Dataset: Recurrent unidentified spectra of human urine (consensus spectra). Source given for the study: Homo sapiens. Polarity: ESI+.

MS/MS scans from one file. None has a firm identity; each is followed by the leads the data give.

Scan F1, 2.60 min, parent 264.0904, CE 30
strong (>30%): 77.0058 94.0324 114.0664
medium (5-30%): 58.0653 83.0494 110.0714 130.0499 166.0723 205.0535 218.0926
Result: Low-mass fragments fit 166.0723 C6H8N5O+, 130.0499 C5H8NO3+, 110.0714 C5H8N3+, 83.0494 C5H7O+, 58.0653 C3H8N+.

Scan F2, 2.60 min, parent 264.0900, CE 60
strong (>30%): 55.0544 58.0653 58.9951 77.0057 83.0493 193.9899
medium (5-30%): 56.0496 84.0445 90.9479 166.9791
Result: Low-mass fragments fit 84.0445 C4H6NO+, 83.0493 C5H7O+, 58.0653 C3H8N+, 56.0496 C3H6N+, 55.0544 C4H7+. Ranked ion formulas (unconfirmed): C10H18NO5S+ 0.17.

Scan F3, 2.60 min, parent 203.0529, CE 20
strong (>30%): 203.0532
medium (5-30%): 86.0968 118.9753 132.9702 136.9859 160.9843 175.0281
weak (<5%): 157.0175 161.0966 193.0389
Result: Not annotated.
